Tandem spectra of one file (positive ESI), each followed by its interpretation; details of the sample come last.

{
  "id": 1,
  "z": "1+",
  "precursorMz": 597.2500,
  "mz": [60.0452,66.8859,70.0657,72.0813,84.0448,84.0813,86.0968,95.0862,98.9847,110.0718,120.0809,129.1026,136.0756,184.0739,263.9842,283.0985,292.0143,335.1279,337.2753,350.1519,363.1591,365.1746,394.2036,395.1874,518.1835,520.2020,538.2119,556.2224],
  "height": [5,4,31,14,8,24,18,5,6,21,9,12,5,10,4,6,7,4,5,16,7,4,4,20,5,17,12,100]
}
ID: Small ions: 129.1026 C6H13N2O+, 120.0809 C8H10N+, 86.0968 C5H12N+, 84.0813 C5H10N+, 84.0448 C4H6NO+, 72.0813 C4H10N+, 70.0657 C4H8N+. RT = 5.7 min

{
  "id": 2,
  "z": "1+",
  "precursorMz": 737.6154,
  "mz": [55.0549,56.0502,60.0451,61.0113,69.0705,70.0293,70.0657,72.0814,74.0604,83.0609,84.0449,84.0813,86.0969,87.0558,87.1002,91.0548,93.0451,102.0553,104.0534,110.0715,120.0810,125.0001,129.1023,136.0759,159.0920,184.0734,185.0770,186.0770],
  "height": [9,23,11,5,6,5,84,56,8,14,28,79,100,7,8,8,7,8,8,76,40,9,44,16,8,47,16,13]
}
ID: Tentative composition C40H86N2O7P+. Another ion of the same compound would help confirm this. RT = 5.8 min.
Peak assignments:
184.0734 = C5H15NO4P+
159.0920 = C10H11N2+
136.0759 = C8H10NO+
129.1023 = C6H13N2O+
125.0001 = C2H6O4P+
120.0810 = C8H10N+
102.0553 = C4H8NO2+
93.0451 = C5H5N2+
91.0548 = C7H7+
87.0558 = C3H7N2O+
86.0969 = C5H12N+
84.0813 = C5H10N+
84.0449 = C4H6NO+
83.0609 = C4H7N2+
74.0604 = C3H8NO+
72.0814 = C4H10N+
70.0657 = C4H8N+
70.0293 = C3H4NO+
69.0705 = C5H9+
60.0451 = C2H6NO+
56.0502 = C3H6N+
55.0549 = C4H7+

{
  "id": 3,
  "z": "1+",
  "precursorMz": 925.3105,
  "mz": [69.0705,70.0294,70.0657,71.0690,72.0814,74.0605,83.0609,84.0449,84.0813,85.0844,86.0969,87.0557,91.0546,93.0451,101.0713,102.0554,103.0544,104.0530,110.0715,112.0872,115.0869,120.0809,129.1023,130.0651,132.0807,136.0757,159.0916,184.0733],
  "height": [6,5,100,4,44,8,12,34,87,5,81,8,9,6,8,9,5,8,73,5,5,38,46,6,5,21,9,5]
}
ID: Small ions: 159.0916 C10H11N2+, 130.0651 C9H8N+, 120.0809 C8H10N+, 112.0872 C5H10N3+, 110.0715 C5H8N3+, 102.0554 C4H8NO2+, 101.0713 C4H9N2O+, 93.0451 C5H5N2+, 91.0546 C7H7+, 87.0557 C3H7N2O+, 86.0969 C5H12N+, 84.0813 C5H10N+, 84.0449 C4H6NO+, 83.0609 C4H7N2+, 74.0605 C3H8NO+, 72.0814 C4H10N+, 70.0657 C4H8N+, 69.0705 C5H9+. RT = 5.8 min

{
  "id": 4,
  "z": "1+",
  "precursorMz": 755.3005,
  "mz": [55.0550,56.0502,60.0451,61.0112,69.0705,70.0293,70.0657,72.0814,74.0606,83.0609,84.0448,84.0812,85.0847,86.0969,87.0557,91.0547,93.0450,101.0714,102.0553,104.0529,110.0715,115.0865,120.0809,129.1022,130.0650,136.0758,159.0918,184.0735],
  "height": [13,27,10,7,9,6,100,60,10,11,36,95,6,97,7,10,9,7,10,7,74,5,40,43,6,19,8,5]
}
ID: Small ions: 159.0918 C10H11N2+, 136.0758 C8H10NO+, 130.0650 C9H8N+, 120.0809 C8H10N+, 110.0715 C5H8N3+, 102.0553 C4H8NO2+, 101.0714 C4H9N2O+, 93.0450 C5H5N2+, 91.0547 C7H7+, 87.0557 C3H7N2O+, 86.0969 C5H12N+, 84.0812 C5H10N+, 84.0448 C4H6NO+, 83.0609 C4H7N2+, 74.0606 C3H8NO+, 72.0814 C4H10N+, 70.0657 C4H8N+, 70.0293 C3H4NO+, 69.0705 C5H9+, 60.0451 C2H6NO+, 56.0502 C3H6N+, 55.0550 C4H7+. RT = 5.8 min

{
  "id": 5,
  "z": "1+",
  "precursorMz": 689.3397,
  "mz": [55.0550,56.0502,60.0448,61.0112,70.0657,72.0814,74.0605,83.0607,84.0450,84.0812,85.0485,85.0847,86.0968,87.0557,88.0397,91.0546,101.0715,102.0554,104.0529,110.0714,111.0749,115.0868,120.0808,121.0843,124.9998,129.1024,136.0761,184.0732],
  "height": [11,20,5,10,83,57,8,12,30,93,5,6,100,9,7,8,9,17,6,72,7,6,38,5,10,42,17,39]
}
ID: Small ions: 136.0761 C8H10NO+, 129.1024 C6H13N2O+, 120.0808 C8H10N+, 115.0868 C5H11N2O+, 110.0714 C5H8N3+, 102.0554 C4H8NO2+, 101.0715 C4H9N2O+, 91.0546 C7H7+, 88.0397 C3H6NO2+, 87.0557 C3H7N2O+, 86.0968 C5H12N+, 84.0812 C5H10N+, 84.0450 C4H6NO+, 83.0607 C4H7N2+, 74.0605 C3H8NO+, 72.0814 C4H10N+, 70.0657 C4H8N+, 60.0448 C2H6NO+, 56.0502 C3H6N+, 55.0550 C4H7+. RT = 5.8 min

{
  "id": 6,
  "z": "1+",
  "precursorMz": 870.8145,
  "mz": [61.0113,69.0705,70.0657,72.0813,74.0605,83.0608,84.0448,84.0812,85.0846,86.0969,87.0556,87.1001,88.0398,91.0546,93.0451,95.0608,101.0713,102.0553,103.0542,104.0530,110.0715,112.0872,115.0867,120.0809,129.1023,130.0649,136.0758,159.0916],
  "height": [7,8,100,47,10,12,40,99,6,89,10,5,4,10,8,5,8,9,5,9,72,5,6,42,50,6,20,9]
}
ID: Small ions: 159.0916 C10H11N2+, 130.0649 C9H8N+, 120.0809 C8H10N+, 115.0867 C5H11N2O+, 110.0715 C5H8N3+, 103.0542 C8H7+, 102.0553 C4H8NO2+, 101.0713 C4H9N2O+, 93.0451 C5H5N2+, 91.0546 C7H7+, 87.0556 C3H7N2O+, 86.0969 C5H12N+, 84.0812 C5H10N+, 84.0448 C4H6NO+, 83.0608 C4H7N2+, 74.0605 C3H8NO+, 72.0813 C4H10N+, 70.0657 C4H8N+, 69.0705 C5H9+. RT = 5.8 min

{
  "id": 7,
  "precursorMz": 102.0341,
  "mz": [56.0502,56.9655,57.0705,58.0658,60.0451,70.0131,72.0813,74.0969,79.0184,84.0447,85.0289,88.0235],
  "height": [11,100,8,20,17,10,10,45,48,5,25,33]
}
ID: Unassigned. RT = 5.9 min

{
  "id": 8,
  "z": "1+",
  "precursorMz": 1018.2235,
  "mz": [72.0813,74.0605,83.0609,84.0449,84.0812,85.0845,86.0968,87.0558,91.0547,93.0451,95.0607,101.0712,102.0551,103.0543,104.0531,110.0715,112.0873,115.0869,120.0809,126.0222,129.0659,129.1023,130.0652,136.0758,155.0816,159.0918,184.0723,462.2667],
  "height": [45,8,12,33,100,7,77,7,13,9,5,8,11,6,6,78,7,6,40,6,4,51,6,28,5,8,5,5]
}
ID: Small ions: 159.0918 C10H11N2+, 130.0652 C9H8N+, 120.0809 C8H10N+, 115.0869 C5H11N2O+, 112.0873 C5H10N3+, 110.0715 C5H8N3+, 103.0543 C8H7+, 102.0551 C4H8NO2+, 101.0712 C4H9N2O+, 93.0451 C5H5N2+, 91.0547 C7H7+, 87.0558 C3H7N2O+, 86.0968 C5H12N+, 84.0812 C5H10N+, 84.0449 C4H6NO+, 83.0609 C4H7N2+, 74.0605 C3H8NO+, 72.0813 C4H10N+. RT = 5.9 min

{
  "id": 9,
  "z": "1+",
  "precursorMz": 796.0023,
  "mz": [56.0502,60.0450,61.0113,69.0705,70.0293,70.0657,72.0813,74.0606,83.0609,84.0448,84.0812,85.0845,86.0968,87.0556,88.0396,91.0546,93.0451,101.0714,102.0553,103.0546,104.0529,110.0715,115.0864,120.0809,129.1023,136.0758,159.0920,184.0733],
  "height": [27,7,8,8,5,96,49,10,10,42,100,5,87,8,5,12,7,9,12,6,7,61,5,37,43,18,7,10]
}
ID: Small ions: 159.0920 C10H11N2+, 136.0758 C8H10NO+, 120.0809 C8H10N+, 115.0864 C5H11N2O+, 110.0715 C5H8N3+, 103.0546 C8H7+, 102.0553 C4H8NO2+, 101.0714 C4H9N2O+, 93.0451 C5H5N2+, 91.0546 C7H7+, 87.0556 C3H7N2O+, 86.0968 C5H12N+, 84.0812 C5H10N+, 84.0448 C4H6NO+, 83.0609 C4H7N2+, 74.0606 C3H8NO+, 72.0813 C4H10N+, 70.0657 C4H8N+, 70.0293 C3H4NO+, 69.0705 C5H9+, 60.0450 C2H6NO+, 56.0502 C3H6N+. RT = 5.9 min

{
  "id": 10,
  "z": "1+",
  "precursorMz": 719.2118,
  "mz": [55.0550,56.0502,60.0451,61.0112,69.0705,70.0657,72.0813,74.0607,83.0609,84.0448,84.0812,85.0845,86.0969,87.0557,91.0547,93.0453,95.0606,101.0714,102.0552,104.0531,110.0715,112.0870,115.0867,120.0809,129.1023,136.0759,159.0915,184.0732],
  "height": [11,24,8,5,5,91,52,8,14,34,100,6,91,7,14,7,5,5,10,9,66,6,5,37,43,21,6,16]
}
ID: Small ions: 159.0915 C10H11N2+, 136.0759 C8H10NO+, 120.0809 C8H10N+, 115.0867 C5H11N2O+, 112.0870 C5H10N3+, 110.0715 C5H8N3+, 102.0552 C4H8NO2+, 93.0453 C5H5N2+, 91.0547 C7H7+, 87.0557 C3H7N2O+, 86.0969 C5H12N+, 84.0812 C5H10N+, 84.0448 C4H6NO+, 83.0609 C4H7N2+, 74.0607 C3H8NO+, 72.0813 C4H10N+, 70.0657 C4H8N+, 69.0705 C5H9+, 60.0451 C2H6NO+, 56.0502 C3H6N+, 55.0550 C4H7+. RT = 5.9 min

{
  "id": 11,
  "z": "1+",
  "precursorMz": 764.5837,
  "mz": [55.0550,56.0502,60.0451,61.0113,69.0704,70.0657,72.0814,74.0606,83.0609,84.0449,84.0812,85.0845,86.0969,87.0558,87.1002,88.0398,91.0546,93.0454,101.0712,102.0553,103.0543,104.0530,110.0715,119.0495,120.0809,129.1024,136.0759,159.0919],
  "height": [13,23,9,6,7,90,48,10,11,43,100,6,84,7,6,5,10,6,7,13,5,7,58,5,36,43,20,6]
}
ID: Small ions: 159.0919 C10H11N2+, 136.0759 C8H10NO+, 129.1024 C6H13N2O+, 120.0809 C8H10N+, 110.0715 C5H8N3+, 103.0543 C8H7+, 102.0553 C4H8NO2+, 101.0712 C4H9N2O+, 93.0454 C5H5N2+, 91.0546 C7H7+, 88.0398 C3H6NO2+, 87.0558 C3H7N2O+, 86.0969 C5H12N+, 84.0812 C5H10N+, 84.0449 C4H6NO+, 83.0609 C4H7N2+, 74.0606 C3H8NO+, 72.0814 C4H10N+, 70.0657 C4H8N+, 69.0704 C5H9+, 60.0451 C2H6NO+, 56.0502 C3H6N+, 55.0550 C4H7+. RT = 5.9 min

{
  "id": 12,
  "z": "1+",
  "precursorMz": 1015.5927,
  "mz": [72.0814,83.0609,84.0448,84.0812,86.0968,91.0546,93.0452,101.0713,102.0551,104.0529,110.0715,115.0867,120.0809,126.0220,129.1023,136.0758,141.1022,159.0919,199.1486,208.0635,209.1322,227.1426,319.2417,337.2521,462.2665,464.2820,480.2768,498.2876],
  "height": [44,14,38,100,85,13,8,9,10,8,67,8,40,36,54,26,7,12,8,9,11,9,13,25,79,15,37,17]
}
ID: Small ions: 159.0919 C10H11N2+, 136.0758 C8H10NO+, 120.0809 C8H10N+, 115.0867 C5H11N2O+, 110.0715 C5H8N3+, 102.0551 C4H8NO2+, 101.0713 C4H9N2O+, 93.0452 C5H5N2+, 91.0546 C7H7+, 86.0968 C5H12N+, 84.0812 C5H10N+, 84.0448 C4H6NO+, 83.0609 C4H7N2+, 72.0814 C4H10N+. RT = 5.9 min

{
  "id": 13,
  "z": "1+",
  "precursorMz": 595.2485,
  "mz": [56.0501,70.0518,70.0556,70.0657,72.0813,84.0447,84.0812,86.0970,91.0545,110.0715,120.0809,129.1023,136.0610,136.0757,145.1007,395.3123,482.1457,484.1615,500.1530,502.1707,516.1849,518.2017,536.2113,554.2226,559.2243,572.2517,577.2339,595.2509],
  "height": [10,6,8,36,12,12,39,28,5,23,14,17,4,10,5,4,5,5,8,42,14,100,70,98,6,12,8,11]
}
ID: Small ions: 145.1007 C11H13+, 129.1023 C6H13N2O+, 120.0809 C8H10N+, 110.0715 C5H8N3+, 86.0970 C5H12N+, 84.0812 C5H10N+, 84.0447 C4H6NO+, 72.0813 C4H10N+, 70.0657 C4H8N+, 56.0501 C3H6N+. RT = 5.9 min

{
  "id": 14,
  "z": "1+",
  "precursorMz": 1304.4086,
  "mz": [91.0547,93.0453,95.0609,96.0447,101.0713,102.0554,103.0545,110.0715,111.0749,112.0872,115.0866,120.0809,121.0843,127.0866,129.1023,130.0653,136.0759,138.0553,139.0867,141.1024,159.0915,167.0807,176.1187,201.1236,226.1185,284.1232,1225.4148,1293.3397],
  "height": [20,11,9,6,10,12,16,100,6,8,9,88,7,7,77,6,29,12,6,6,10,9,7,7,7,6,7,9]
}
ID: Small ions: 159.0915 C10H11N2+, 141.1024 C7H13N2O+, 139.0867 C7H11N2O+, 138.0553 C7H8NO2+, 136.0759 C8H10NO+, 130.0653 C9H8N+, 120.0809 C8H10N+, 115.0866 C5H11N2O+, 112.0872 C5H10N3+, 110.0715 C5H8N3+, 103.0545 C8H7+, 102.0554 C4H8NO2+, 101.0713 C4H9N2O+, 96.0447 C5H6NO+, 95.0609 C5H7N2+, 93.0453 C5H5N2+, 91.0547 C7H7+. RT = 5.9 min

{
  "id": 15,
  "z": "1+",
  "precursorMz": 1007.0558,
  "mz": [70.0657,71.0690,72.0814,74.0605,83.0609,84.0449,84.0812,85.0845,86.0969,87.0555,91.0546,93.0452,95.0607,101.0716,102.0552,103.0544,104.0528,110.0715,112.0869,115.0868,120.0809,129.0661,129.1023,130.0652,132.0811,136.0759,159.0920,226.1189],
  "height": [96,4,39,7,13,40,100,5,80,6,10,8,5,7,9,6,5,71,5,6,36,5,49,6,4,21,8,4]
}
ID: Small ions: 159.0920 C10H11N2+, 136.0759 C8H10NO+, 130.0652 C9H8N+, 120.0809 C8H10N+, 115.0868 C5H11N2O+, 112.0869 C5H10N3+, 110.0715 C5H8N3+, 103.0544 C8H7+, 102.0552 C4H8NO2+, 101.0716 C4H9N2O+, 95.0607 C5H7N2+, 93.0452 C5H5N2+, 91.0546 C7H7+, 87.0555 C3H7N2O+, 86.0969 C5H12N+, 84.0812 C5H10N+, 84.0449 C4H6NO+, 83.0609 C4H7N2+, 74.0605 C3H8NO+, 72.0814 C4H10N+, 70.0657 C4H8N+. RT = 5.9 min

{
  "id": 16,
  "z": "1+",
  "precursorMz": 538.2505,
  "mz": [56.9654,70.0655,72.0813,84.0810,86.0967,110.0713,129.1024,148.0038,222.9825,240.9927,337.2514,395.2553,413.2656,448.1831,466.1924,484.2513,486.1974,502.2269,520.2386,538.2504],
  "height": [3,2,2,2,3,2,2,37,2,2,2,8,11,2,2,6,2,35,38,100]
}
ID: Small ions: 110.0713 C5H8N3+, 86.0967 C5H12N+, 84.0810 C5H10N+, 70.0655 C4H8N+. RT = 5.9 min

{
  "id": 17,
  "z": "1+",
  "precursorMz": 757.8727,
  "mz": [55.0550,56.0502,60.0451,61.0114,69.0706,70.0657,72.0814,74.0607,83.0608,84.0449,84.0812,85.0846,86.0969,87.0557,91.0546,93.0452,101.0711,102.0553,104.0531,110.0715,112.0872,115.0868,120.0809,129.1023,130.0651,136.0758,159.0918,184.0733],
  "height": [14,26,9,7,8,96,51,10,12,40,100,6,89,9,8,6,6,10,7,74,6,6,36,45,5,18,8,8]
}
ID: Small ions: 159.0918 C10H11N2+, 136.0758 C8H10NO+, 130.0651 C9H8N+, 120.0809 C8H10N+, 115.0868 C5H11N2O+, 112.0872 C5H10N3+, 110.0715 C5H8N3+, 102.0553 C4H8NO2+, 101.0711 C4H9N2O+, 93.0452 C5H5N2+, 91.0546 C7H7+, 87.0557 C3H7N2O+, 86.0969 C5H12N+, 84.0812 C5H10N+, 84.0449 C4H6NO+, 83.0608 C4H7N2+, 74.0607 C3H8NO+, 72.0814 C4H10N+, 70.0657 C4H8N+, 69.0706 C5H9+, 60.0451 C2H6NO+, 56.0502 C3H6N+, 55.0550 C4H7+. RT = 6.0 min

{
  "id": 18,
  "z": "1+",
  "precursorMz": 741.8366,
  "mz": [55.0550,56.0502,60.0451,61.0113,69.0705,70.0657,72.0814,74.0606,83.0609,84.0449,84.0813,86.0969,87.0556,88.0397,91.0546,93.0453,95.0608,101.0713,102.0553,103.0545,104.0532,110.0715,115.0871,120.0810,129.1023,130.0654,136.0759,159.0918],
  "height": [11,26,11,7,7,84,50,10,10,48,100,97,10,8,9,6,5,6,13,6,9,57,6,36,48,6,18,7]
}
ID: Small ions: 159.0918 C10H11N2+, 136.0759 C8H10NO+, 130.0654 C9H8N+, 129.1023 C6H13N2O+, 120.0810 C8H10N+, 115.0871 C5H11N2O+, 110.0715 C5H8N3+, 103.0545 C8H7+, 102.0553 C4H8NO2+, 101.0713 C4H9N2O+, 95.0608 C5H7N2+, 93.0453 C5H5N2+, 91.0546 C7H7+, 88.0397 C3H6NO2+, 87.0556 C3H7N2O+, 86.0969 C5H12N+, 84.0813 C5H10N+, 84.0449 C4H6NO+, 83.0609 C4H7N2+, 74.0606 C3H8NO+, 72.0814 C4H10N+, 70.0657 C4H8N+, 69.0705 C5H9+, 60.0451 C2H6NO+, 56.0502 C3H6N+, 55.0550 C4H7+. RT = 6.0 min

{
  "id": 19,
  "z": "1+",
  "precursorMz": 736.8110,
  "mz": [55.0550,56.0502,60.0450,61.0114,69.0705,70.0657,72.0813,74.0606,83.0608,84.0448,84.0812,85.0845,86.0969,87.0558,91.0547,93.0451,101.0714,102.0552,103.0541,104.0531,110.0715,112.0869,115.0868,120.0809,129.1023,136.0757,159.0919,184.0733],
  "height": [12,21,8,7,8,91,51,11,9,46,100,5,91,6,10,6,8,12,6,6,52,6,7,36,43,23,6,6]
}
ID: Small ions: 159.0919 C10H11N2+, 129.1023 C6H13N2O+, 120.0809 C8H10N+, 115.0868 C5H11N2O+, 112.0869 C5H10N3+, 110.0715 C5H8N3+, 103.0541 C8H7+, 102.0552 C4H8NO2+, 101.0714 C4H9N2O+, 93.0451 C5H5N2+, 91.0547 C7H7+, 87.0558 C3H7N2O+, 86.0969 C5H12N+, 84.0812 C5H10N+, 84.0448 C4H6NO+, 83.0608 C4H7N2+, 74.0606 C3H8NO+, 72.0813 C4H10N+, 70.0657 C4H8N+, 69.0705 C5H9+, 60.0450 C2H6NO+, 56.0502 C3H6N+, 55.0550 C4H7+. RT = 6.0 min

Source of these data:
Organism or sample type: Golden Syrian hamster
Instrument: Q Exactive Plus
Study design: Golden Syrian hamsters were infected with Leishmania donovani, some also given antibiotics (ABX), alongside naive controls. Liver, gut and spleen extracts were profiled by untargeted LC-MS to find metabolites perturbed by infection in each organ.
Sample metadata: treatment: antibiotics; method: C8 column, positive mode, Q Exactive Plus; material: gut; health: infected with Leishmania donovani
Project: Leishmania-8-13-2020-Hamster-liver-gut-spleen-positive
